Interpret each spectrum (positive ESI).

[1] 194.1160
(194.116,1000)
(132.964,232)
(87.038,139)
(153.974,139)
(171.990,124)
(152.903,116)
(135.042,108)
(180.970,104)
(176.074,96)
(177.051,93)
Tentative composition C11H16NO2+. This scan alone may not settle the call. Elutes at 3.3 min.

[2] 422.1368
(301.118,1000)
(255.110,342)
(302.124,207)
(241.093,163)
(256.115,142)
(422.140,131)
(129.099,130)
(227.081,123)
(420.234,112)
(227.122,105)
Tentative formulas, best first: C19H24N3O6S+, score 0.35. Elutes at 3.7 min.

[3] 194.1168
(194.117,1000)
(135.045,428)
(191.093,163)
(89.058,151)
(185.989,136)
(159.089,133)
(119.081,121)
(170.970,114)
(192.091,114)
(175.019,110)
Ion C11H16NO2+, likely [M+H]+ of C11H15NO2; structure open. Elutes at 3.9 min.

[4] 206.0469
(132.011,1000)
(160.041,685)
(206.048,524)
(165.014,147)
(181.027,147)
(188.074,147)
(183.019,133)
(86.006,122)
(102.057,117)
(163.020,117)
Ion C7H12NO4S+, likely [M+H]+ of C7H11NO4S; structure open. Likely class: Carboxylic acids and derivatives. (p = 0.89). Elutes at 3.6 min.
Possible structures for C7H11NO4S [M+H]+ (probability): 18% 2-ethoxycarbonyl-1,3-thiazolidine-4-carboxylic acid, CCOC(=O)C1NC(C(=O)O)CS1; 9% CC(C(=O)O)C1NC(C(=O)O)CS1 (in silico); 73% none of these
Peak assignments: 206.048: precursor; 160.041: C6H10NO2S+; 132.011: C4H6NO2S+; 86.006: C3H4NS+

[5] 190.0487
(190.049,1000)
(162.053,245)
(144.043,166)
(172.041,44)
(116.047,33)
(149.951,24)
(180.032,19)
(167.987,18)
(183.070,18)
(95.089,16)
[M+H]+ of C10H7NO3; best candidate, uncertain: Kynurenic acid, O=C(O)c1cc(=O)c2ccccc2[nH]1. This scan alone may not settle the call. (p = 0.54). Elutes at 3.4 min.
Possible structures for C10H7NO3 [M+H]+ (probability): 54% Kynurenic acid, O=C(O)c1cc(=O)c2ccccc2[nH]1; 10% 8-hydroxy-2-quinolinecarboxylic acid, O=C(O)c1ccc2cccc(O)c2n1; 36% none of these
Peak assignments: 190.049: precursor; 162.053: C9H8NO2+; 144.043: C9H6NO+

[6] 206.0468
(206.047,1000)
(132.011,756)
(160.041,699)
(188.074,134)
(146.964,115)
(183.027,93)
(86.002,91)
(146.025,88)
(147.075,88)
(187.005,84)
Ion C7H12NO4S+, likely [M+H]+ of C7H11NO4S; structure open. This scan alone may not settle the call. (p = 0.88). Elutes at 3.6 min.
Possible structures for C7H11NO4S [M+H]+ (probability): 14% 2-ethoxycarbonyl-1,3-thiazolidine-4-carboxylic acid, CCOC(=O)C1NC(C(=O)O)CS1; 7% CC(C(=O)O)C1NC(C(=O)O)CS1 (in silico); 79% none of these
Peak assignments: 206.047: precursor; 160.041: C6H10NO2S+; 132.011: C4H6NO2S+

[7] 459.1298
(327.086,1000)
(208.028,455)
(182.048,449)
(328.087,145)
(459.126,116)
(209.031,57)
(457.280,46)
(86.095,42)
[M+H]+ of C16H22N6O8S, probably CSc1nc(NC(=O)NC(C(=O)O)C(C)O)c2ncn(C3OC(CO)C(O)C3O)c2n1. Likely class: Purine nucleosides. (p = 0.72). Elutes at 3.9 min.
Possible structures for C16H22N6O8S [M+H]+ (probability): 72% CSc1nc(NC(=O)NC(C(=O)O)C(C)O)c2ncn(C3OC(CO)C(O)C3O)c2n1; 28% none of these
Peak assignments: 459.126: precursor; 327.086: C11H15N6O4S+ (piece *n1cnc2c(NC(=O)NC(C(=O)O)C(C)O)nc(SC)nc21); 208.028: C7H6N5OS+; 86.095: C5H12N+

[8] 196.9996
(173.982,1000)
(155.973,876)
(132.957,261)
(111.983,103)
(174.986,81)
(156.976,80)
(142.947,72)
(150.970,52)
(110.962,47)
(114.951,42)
Likely inorganic or metal-containing ion. (p = 0.80). Elutes at 3.4 min.

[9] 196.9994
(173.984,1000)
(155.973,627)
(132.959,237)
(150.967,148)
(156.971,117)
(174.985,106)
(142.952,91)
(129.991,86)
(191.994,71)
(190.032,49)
Likely inorganic or metal-containing ion. (p = 0.80). Elutes at 3.4 min.

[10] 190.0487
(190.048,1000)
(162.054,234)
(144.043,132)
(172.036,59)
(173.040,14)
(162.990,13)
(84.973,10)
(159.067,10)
[M+H]+ of C10H7NO3; best candidate, uncertain: Kynurenic acid, O=C(O)c1cc(=O)c2ccccc2[nH]1. This scan alone may not settle the call. (p = 0.51). Elutes at 3.4 min.
Possible structures for C10H7NO3 [M+H]+ (probability): 51% Kynurenic acid, O=C(O)c1cc(=O)c2ccccc2[nH]1; 9% 8-hydroxy-2-quinolinecarboxylic acid, O=C(O)c1ccc2cccc(O)c2n1; 40% none of these
Peak assignments: 190.048: precursor; 162.054: C9H8NO2+; 144.043: C9H6NO+

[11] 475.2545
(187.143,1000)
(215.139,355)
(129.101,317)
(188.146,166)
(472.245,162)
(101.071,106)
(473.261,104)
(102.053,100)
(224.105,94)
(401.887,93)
Tentative composition C24H35N4O6+. (p = 0.54). Elutes at 3.7 min.
Peak assignments: 224.105: C15H14NO+; 215.139: C10H19N2O3+; 187.143: C9H19N2O2+; 129.101: C6H13N2O+; 101.071: C4H9N2O+

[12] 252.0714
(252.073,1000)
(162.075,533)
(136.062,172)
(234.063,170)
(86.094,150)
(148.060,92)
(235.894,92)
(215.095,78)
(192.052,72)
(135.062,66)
Ion C9H10N5O4+, likely [M+H]+ of C9H9N5O4; structure open. Elutes at 3.3 min.

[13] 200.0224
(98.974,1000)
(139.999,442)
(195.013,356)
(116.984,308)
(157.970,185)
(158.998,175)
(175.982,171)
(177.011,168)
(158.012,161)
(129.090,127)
Probably not a sample metabolite as such: calcium adduct ion, CaC6H10NO4+. (p = 0.96). Elutes at 3.6 min.

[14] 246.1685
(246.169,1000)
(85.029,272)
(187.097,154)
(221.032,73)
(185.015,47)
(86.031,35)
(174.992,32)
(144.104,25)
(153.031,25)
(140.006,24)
Tentative composition C12H24NO4+. Elutes at 3.5 min.

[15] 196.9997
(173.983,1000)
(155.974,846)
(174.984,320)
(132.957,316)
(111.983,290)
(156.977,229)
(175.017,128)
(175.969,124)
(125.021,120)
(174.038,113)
Likely inorganic or metal-containing ion. (p = 0.80). Elutes at 3.8 min.

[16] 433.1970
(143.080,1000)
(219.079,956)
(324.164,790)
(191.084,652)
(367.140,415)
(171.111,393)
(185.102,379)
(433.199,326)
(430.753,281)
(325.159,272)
Low-mass fragments fit 143.080 C6H11N2O2+. Elutes at 3.8 min.

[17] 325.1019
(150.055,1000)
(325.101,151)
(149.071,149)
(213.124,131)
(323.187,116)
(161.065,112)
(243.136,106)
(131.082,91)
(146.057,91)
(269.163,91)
Precursor loses C6H8O6 to 149.071. Elutes at 3.4 min.

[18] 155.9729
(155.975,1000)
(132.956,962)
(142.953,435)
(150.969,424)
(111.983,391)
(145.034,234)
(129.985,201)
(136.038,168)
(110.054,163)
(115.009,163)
Likely inorganic or metal-containing ion. (p = 0.80). Elutes at 3.4 min.

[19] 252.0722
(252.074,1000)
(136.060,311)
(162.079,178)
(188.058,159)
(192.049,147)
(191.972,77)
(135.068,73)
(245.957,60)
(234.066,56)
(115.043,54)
Precursor loses C2H4O2 to 192.049. Elutes at 3.2 min.

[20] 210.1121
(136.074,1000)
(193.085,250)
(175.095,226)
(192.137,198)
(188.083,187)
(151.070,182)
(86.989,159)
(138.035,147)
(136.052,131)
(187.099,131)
Ion C11H16NO3+, likely [M+H]+ of C11H15NO3; structure open. Elutes at 3.5 min.

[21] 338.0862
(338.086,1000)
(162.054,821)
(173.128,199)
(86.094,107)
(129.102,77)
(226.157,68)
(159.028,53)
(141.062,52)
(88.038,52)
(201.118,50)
Ion C15H16NO8+, likely [M+H]+ of C15H15NO8; structure open. This scan alone may not settle the call. (p = 0.74). Elutes at 3.8 min.
Peak assignments: 338.086: precursor; 162.054: C9H8NO2+; 159.028: C6H7O5+; 88.038: C3H6NO2+

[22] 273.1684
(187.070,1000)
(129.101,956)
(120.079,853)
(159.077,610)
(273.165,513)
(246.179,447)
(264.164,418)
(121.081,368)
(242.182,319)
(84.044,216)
Low-mass fragments fit 120.079 C8H10N+, 84.044 C4H6NO+. Elutes at 3.7 min.

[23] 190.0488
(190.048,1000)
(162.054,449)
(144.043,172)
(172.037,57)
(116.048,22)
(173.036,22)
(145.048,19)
[M+H]+ of C10H7NO3; best candidate, uncertain: Kynurenic acid, O=C(O)c1cc(=O)c2ccccc2[nH]1. This scan alone may not settle the call. (p = 0.51). Elutes at 3.4 min.
Possible structures for C10H7NO3 [M+H]+ (probability): 51% Kynurenic acid, O=C(O)c1cc(=O)c2ccccc2[nH]1; 9% 8-hydroxy-2-quinolinecarboxylic acid, O=C(O)c1ccc2cccc(O)c2n1; 40% none of these
Peak assignments: 190.048: precursor; 162.054: C9H8NO2+; 144.043: C9H6NO+; 116.048: C8H6N+

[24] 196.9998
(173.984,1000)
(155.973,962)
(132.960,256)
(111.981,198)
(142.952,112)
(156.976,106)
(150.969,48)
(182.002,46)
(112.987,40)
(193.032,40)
Likely inorganic or metal-containing ion. (p = 0.80). Elutes at 3.5 min.

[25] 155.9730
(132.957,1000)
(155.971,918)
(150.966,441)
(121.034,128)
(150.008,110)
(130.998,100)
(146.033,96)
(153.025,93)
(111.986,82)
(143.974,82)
Likely inorganic or metal-containing ion. (p = 0.80). Elutes at 3.5 min.

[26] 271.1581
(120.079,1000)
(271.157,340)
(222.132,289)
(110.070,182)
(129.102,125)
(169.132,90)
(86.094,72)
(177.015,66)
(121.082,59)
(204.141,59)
Low-mass fragments fit 129.102 C6H13N2O+, 120.079 C8H10N+, 110.070 C5H8N3+. Tentative formulas, best first: C12H23N4OS+, score 0.15. Elutes at 3.7 min.

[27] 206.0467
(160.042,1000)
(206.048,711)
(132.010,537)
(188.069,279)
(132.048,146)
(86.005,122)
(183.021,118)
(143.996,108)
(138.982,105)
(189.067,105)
Ion C7H12NO4S+, likely [M+H]+ of C7H11NO4S; structure open. Likely class: Carboxylic acids and derivatives. This scan alone may not settle the call. (p = 0.88). Elutes at 3.6 min.
Possible structures for C7H11NO4S [M+H]+ (probability): 14% 2-ethoxycarbonyl-1,3-thiazolidine-4-carboxylic acid, CCOC(=O)C1NC(C(=O)O)CS1; 7% CC(C(=O)O)C1NC(C(=O)O)CS1 (in silico); 79% none of these
Peak assignments: 206.048: precursor; 160.042: C6H10NO2S+; 132.048: C5H10NOS+; 132.010: C4H6NO2S+; 86.005: C3H4NS+

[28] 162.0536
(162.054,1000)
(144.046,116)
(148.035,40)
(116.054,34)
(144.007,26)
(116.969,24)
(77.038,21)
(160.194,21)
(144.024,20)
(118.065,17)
Tentative composition C9H8NO2+. This spectrum alone may not be enough to confirm it. Elutes at 3.9 min.

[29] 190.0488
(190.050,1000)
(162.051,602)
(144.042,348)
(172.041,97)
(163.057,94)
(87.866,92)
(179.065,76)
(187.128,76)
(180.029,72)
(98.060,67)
Tentative composition C10H8NO3+. Elutes at 3.4 min.

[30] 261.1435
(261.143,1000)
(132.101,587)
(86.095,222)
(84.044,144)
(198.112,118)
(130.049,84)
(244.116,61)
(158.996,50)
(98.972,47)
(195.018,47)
Tentatively gamma-Glutamylleucine, CC(C)CC(NC(=O)CCC(N)C(=O)O)C(=O)O or a related isomer (C11H20N2O5, [M+H]+). Likely class: Carboxylic acids and derivatives. (p = 0.52). Elutes at 3.2 min.
Possible structures for C11H20N2O5 [M+H]+ (probability): 52% gamma-Glutamylleucine, CC(C)CC(NC(=O)CCC(N)C(=O)O)C(=O)O; 14% gamma-Glu-Ile, CCC(C)C(NC(=O)CCC(N)C(=O)O)C(=O)O; 34% none of these
Peak assignments: 261.143: precursor; 244.116: C11H18NO5+; 198.112: C10H16NO3+; 132.101: C6H14NO2+; 130.049: C5H8NO3+; 86.095: C5H12N+; 84.044: C4H6NO+

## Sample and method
Organism: Mus musculus
Acquired on: Bruker impact HD (Q-TOF)
Preparation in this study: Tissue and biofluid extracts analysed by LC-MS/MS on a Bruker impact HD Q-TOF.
Sample: time: embryonic day 17.5
Title: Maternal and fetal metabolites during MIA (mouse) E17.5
